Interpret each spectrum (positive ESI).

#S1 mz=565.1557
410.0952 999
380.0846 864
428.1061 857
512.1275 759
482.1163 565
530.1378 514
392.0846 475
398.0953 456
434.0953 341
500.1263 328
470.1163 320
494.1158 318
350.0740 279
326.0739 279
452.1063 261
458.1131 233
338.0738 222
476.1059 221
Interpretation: The ion is C26H29O14+. A better scan would help confirm this. RT = 243 s

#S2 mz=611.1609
455.0977 999
425.0870 543
437.0866 539
557.1293 519 C27H25O13+
575.1401 480 C27H27O14+
473.1086 409 C23H21O11+
539.1187 402 C27H23O12+
497.1084 353 C25H21O11+
341.0657 330 C18H13O7+
407.0763 306
443.0983 250 C22H19O10+
353.0658 245 C19H13O7+
323.0554 226 C18H11O6+
521.1086 224 C27H21O11+
479.0974 186 C25H19O10+
395.0760 182
311.0550 177 C17H11O6+
419.0759 155
Interpretation: The ion is C27H31O16+. Estimated probability 1.00. RT = 243 s

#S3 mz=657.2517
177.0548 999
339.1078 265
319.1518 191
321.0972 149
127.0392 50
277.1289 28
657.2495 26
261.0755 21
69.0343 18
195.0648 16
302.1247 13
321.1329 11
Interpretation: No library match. Tentative formulas, best first: C32H42NaO13+, score 0.47. By mass alone: 127.0392 C6H7O3+. RT = 243 s

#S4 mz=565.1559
379.0814 999
397.0919 833 C21H17O8+
409.0919 571
325.0706 455 C18H13O6+
511.1238 449 C26H23O11+
427.1028 448 C22H19O9+
469.1135 446 C24H21O10+
451.1026 443 C24H19O9+
493.1133 368 C26H21O10+
529.1350 363 C26H25O12+
457.1124 309 C23H21O10+
433.0919 308 C24H17O8+
391.0813 306
481.1131 294 C25H21O10+
421.0921 284 C23H17O8+
445.1085 276
337.0708 268 C19H13O6+
439.1028 251 C23H19O9+
Interpretation: The ion is C26H29O14+. Estimated probability 1.00. RT = 244 s

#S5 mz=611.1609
455.0977 999
437.0868 577
425.0872 555
557.1295 504 C27H25O13+
575.1401 496 C27H27O14+
473.1080 432 C23H21O11+
497.1081 350 C25H21O11+
407.0761 347
539.1184 332 C27H23O12+
341.0659 330 C18H13O7+
443.0988 272 C22H19O10+
323.0551 252 C18H11O6+
353.0656 240 C19H13O7+
521.1082 202 C27H21O11+
395.0762 188
479.0970 178 C25H19O10+
365.0656 177
419.0772 172
Interpretation: The ion is C27H31O16+. Estimated probability 1.00. RT = 244 s

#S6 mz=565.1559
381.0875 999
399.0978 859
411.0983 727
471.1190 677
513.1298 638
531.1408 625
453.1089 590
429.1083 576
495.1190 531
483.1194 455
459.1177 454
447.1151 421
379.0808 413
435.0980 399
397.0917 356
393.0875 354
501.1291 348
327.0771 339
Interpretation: The ion is C26H29O14+. A better scan would help confirm this. Some main peaks are unassigned, so the spectrum may be mixed. RT = 244 s

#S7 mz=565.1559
379.0816 999
397.0919 778 C21H17O8+
409.0923 639
427.1036 475 C22H19O9+
325.0710 452 C18H13O6+
511.1248 419 C26H23O11+
529.1351 401 C26H25O12+
469.1129 396 C24H21O10+
391.0813 362
451.1028 340 C24H19O9+
493.1133 333 C26H21O10+
481.1135 322 C25H21O10+
457.1128 320 C23H21O10+
439.1030 294 C23H19O9+
337.0714 288 C19H13O6+
445.1112 284
433.0921 267 C24H17O8+
349.0713 258
Interpretation: The ion is C26H29O14+. Estimated probability 1.00. RT = 245 s

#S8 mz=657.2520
177.0549 999 C10H9O3+
339.1080 275 C16H19O8+
319.1518 200
321.0974 154 C16H17O7+
127.0394 51 C6H7O3+
657.2538 49 C29H41N2O15+ (precursor)
277.1290 40 C12H21O7+
145.0287 18
69.0342 17
195.0653 16
302.1234 15
261.0764 15
272.3427 11
Interpretation: Tentative composition C29H41N2O15+. Another ion of the same compound would help confirm this. Estimated probability 0.55. RT = 245 s

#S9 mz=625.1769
425.0869 999
497.1084 618 C25H21O11+
557.1288 453 C27H25O13+
455.0977 441
473.1081 437 C23H21O11+
509.1082 399 C26H21O11+
407.0770 396
575.1400 376 C27H27O14+
539.1196 374 C27H23O12+
521.1070 276 C27H21O11+
437.0870 242
479.0988 232 C25H19O10+
353.0651 231 C19H13O7+
395.0774 229
443.0981 227 C22H19O10+
323.0546 207 C18H11O6+
419.0774 180
527.1196 180 C26H23O12+
Interpretation: The ion is C28H33O16+. Likely class: Flavonoids. Estimated probability 1.00. RT = 246 s

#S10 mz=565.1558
409.0919 999
379.0819 966
427.1033 813 C22H19O9+
511.1245 573 C26H23O11+
391.0813 514
397.0926 464 C21H17O8+
325.0710 431 C18H13O6+
481.1131 399 C25H21O10+
529.1360 357 C26H25O12+
493.1125 301 C26H21O10+
457.1130 294 C23H21O10+
469.1146 267 C24H21O10+
499.1252 262 C25H23O11+
433.0915 236 C24H17O8+
349.0709 234
451.1028 228 C24H19O9+
337.0703 218 C19H13O6+
445.1132 198 C22H21O10+
Interpretation: The ion is C26H29O14+. Estimated probability 1.00. RT = 246 s

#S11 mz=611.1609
455.0977 999
575.1403 593 C27H27O14+
557.1296 538 C27H25O13+
425.0872 525
437.0872 485
473.1084 416 C23H21O11+
539.1193 370 C27H23O12+
497.1080 369 C25H21O11+
341.0658 310 C18H13O7+
443.0978 305 C22H19O10+
407.0770 290
353.0657 284 C19H13O7+
521.1094 222 C27H21O11+
323.0550 218 C18H11O6+
395.0763 208
311.0551 195 C17H11O6+
449.1101 164 C21H21O11+
287.0551 162 C15H11O6+
Interpretation: The ion is C27H31O16+. Estimated probability 1.00. RT = 246 s

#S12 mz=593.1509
455.0978 999 C23H19O10+
557.1293 612 C27H25O13+
437.0872 571
575.1404 563 C27H27O14+
425.0873 525 C22H17O9+
473.1085 508 C23H21O11+
497.1084 445 C25H21O11+
539.1194 433 C27H23O12+
407.0765 364
479.0983 303 C25H19O10+
443.0978 280 C22H19O10+
521.1083 267 C27H21O11+
323.0549 262 C18H11O6+
341.0657 232 C18H13O7+
353.0657 221 C19H13O7+
509.1095 175 C26H21O11+
419.0776 159
527.1193 158 C26H23O12+
Interpretation: Likely formula C27H28O15 ([M+H]+, ion C27H29O15+). Estimated probability 0.73. RT = 247 s

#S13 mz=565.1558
409.0920 999
379.0816 979
427.1029 929 C22H19O9+
511.1243 672 C26H23O11+
391.0814 571
397.0923 560 C21H17O8+
481.1136 460 C25H21O10+
325.0707 455 C18H13O6+
529.1349 441 C26H25O12+
493.1130 343 C26H21O10+
469.1130 335 C24H21O10+
433.0921 320 C24H17O8+
457.1117 302
499.1240 297 C25H23O11+
349.0709 288
451.1020 280 C24H19O9+
337.0710 273 C19H13O6+
445.1105 248
Interpretation: The ion is C26H29O14+. Estimated probability 1.00. RT = 248 s

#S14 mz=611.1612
455.0978 999
287.0551 777 C15H11O6+
449.1084 763 C21H21O11+
437.0871 552
557.1295 532 C27H25O13+
425.0868 524
575.1399 502 C27H27O14+
473.1083 404 C23H21O11+
497.1074 371 C25H21O11+
539.1194 350 C27H23O12+
341.0658 330 C18H13O7+
407.0759 329
443.0975 275 C22H19O10+
353.0656 260 C19H13O7+
323.0553 232 C18H11O6+
395.0761 224
479.0978 203 C25H19O10+
311.0549 184 C17H11O6+
Interpretation: The ion is C27H31O16+. Estimated probability 1.00. RT = 248 s

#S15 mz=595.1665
439.1028 999
433.1138 542 C21H21O10+
421.0919 498
541.1346 453 C27H25O12+
559.1453 445 C27H27O13+
287.0552 441 C15H11O6+
313.0709 433 C17H13O6+
409.0925 416
325.0710 354 C18H13O6+
457.1134 338 C23H21O10+
523.1238 310 C27H23O11+
427.1028 288 C22H19O9+
337.0710 284 C19H13O6+
415.1025 236 C21H19O9+
295.0603 231 C17H11O5+
391.0814 228
481.1142 209 C25H21O10+
307.0604 200 C18H11O5+
Interpretation: The ion is C27H31O15+. Estimated probability 1.00. RT = 249 s

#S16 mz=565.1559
379.0815 999
409.0921 976
427.1032 832 C22H19O9+
511.1243 640 C26H23O11+
397.0923 578 C21H17O8+
391.0814 512
481.1132 452 C25H21O10+
529.1353 446 C26H25O12+
325.0707 435 C18H13O6+
493.1133 364 C26H21O10+
433.0918 346 C24H17O8+
469.1135 323 C24H21O10+
457.1125 308 C23H21O10+
349.0712 304
451.1031 302 C24H19O9+
499.1240 293 C25H23O11+
337.0709 271 C19H13O6+
421.0923 236 C23H17O8+
Interpretation: The ion is C26H29O14+. Estimated probability 1.00. RT = 249 s

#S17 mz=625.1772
455.0980 999
437.0869 696
557.1304 531 C27H25O13+
539.1188 493 C27H23O12+
341.0664 389 C18H13O7+
477.1024 382 C22H21O12+
459.0925 284 C22H19O11+
575.1385 266 C27H27O14+
443.0989 249 C22H19O10+
407.0784 233
409.0906 218
323.0566 208 C18H11O6+
473.1079 200 C23H21O11+
425.0863 185
521.1087 183 C27H21O11+
395.0748 173
353.0659 172 C19H13O7+
381.0592 150
Interpretation: The ion is C28H33O16+. Estimated probability 1.00. RT = 250 s

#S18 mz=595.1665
439.1028 999
421.0922 523
541.1346 398 C27H25O12+
559.1451 398 C27H27O13+
325.0707 308 C18H13O6+
457.1136 275 C23H21O10+
523.1240 240 C27H23O11+
427.1033 236 C22H19O9+
409.0924 222
337.0707 176 C19H13O6+
307.0605 153 C18H11O5+
379.0818 139
349.0707 135
391.0811 131
433.1142 129 C21H21O10+
295.0601 128 C17H11O5+
393.0966 123
313.0708 120 C17H13O6+
Interpretation: The ion is C27H31O15+. Estimated probability 1.00. RT = 250 s

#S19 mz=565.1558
379.0815 999
409.0921 997
427.1029 824 C22H19O9+
511.1242 721 C26H23O11+
397.0920 555 C21H17O8+
391.0812 513
481.1132 500 C25H21O10+
325.0712 481 C18H13O6+
529.1348 391 C26H25O12+
493.1136 368 C26H21O10+
433.0916 356 C24H17O8+
349.0709 306
451.1028 304 C24H19O9+
499.1241 298 C25H23O11+
337.0705 281 C19H13O6+
469.1133 273 C24H21O10+
457.1130 272 C23H21O10+
445.1060 238
Interpretation: The ion is C26H29O14+. Likely class: Flavonoids. Estimated probability 1.00. RT = 250 s

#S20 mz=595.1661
439.1028 999
409.0922 623
541.1348 524 C27H25O12+
559.1451 513 C27H27O13+
421.0923 495
457.1132 403 C23H21O10+
523.1245 394 C27H23O11+
481.1135 380 C25H21O10+
391.0811 374
325.0709 341 C18H13O6+
427.1031 320 C22H19O9+
307.0605 256 C18H11O5+
505.1129 242 C27H21O10+
337.0709 217 C19H13O6+
379.0812 215
295.0602 179 C17H11O5+
403.0815 169
463.1028 153 C25H19O9+
Interpretation: The ion is C27H31O15+. Estimated probability 1.00. RT = 251 s

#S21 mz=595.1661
439.1027 999
409.0924 818
541.1341 708 C27H25O12+
559.1453 608 C27H27O13+
421.0921 606
391.0812 537
481.1131 527 C25H21O10+
457.1133 501 C23H21O10+
523.1245 480 C27H23O11+
325.0706 384 C18H13O6+
427.1026 364 C22H19O9+
337.0711 326 C19H13O6+
505.1127 306 C27H21O10+
307.0603 297 C18H11O5+
379.0818 268
463.1042 225 C25H19O9+
403.0812 218
295.0605 217 C17H11O5+
Interpretation: The ion is C27H31O15+. Estimated probability 1.00. RT = 252 s

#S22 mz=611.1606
455.0977 999
425.0867 625
557.1293 592 C27H25O13+
575.1400 577 C27H27O14+
437.0874 564
473.1080 438 C23H21O11+
497.1083 401 C25H21O11+
407.0763 390
539.1187 379 C27H23O12+
341.0655 341 C18H13O7+
287.0552 322 C15H11O6+
443.0978 304 C22H19O10+
353.0660 292 C19H13O7+
395.0755 257
521.1078 218 C27H21O11+
323.0548 207 C18H11O6+
479.0982 187 C25H19O10+
311.0553 181 C17H11O6+
Interpretation: The ion is C27H31O16+. Estimated probability 1.00. RT = 253 s

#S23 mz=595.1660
439.1029 999
421.0920 557
409.0916 523
541.1340 516 C27H25O12+
559.1450 483 C27H27O13+
457.1143 384 C23H21O10+
481.1135 372 C25H21O10+
523.1238 329 C27H23O11+
427.1032 328 C22H19O9+
391.0821 327
325.0708 275 C18H13O6+
505.1132 205 C27H21O10+
337.0706 204 C19H13O6+
379.0823 191
307.0594 187 C18H11O5+
349.0713 170
403.0818 143
493.1153 138 C26H21O10+
Interpretation: The ion is C27H31O15+. Estimated probability 1.00. RT = 254 s

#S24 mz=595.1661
439.1027 999
409.0920 529
421.0922 521
541.1349 487 C27H25O12+
559.1449 428 C27H27O13+
457.1135 340 C23H21O10+
391.0814 327
325.0708 318 C18H13O6+
523.1247 313 C27H23O11+
427.1022 285 C22H19O9+
481.1133 275 C25H21O10+
307.0605 216 C18H11O5+
505.1132 198 C27H21O10+
337.0707 197 C19H13O6+
379.0817 191
295.0601 168 C17H11O5+
403.0810 149
463.1018 138 C25H19O9+
Interpretation: The ion is C27H31O15+. Estimated probability 1.00. RT = 255 s

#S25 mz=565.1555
379.0815 999
409.0923 828
427.1031 778 C22H19O9+
511.1245 746 C26H23O11+
529.1352 535 C26H25O12+
397.0919 467 C21H17O8+
391.0817 431
481.1134 416 C25H21O10+
499.1234 378 C25H23O11+
325.0709 357 C18H13O6+
493.1144 332 C26H21O10+
403.1046 326
349.0707 290
547.1453 269 C26H27O13+
433.0938 250 C24H17O8+
421.0923 241 C23H17O8+
457.1113 237
439.1028 234 C23H19O9+
Interpretation: The ion is C26H29O14+. Estimated probability 1.00. RT = 256 s

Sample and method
Sample origin: Mucuna pruriens
MS platform: Orbitrap Fusion
Sample: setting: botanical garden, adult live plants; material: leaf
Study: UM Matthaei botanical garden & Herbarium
Keywords: Plant peptides
MassIVE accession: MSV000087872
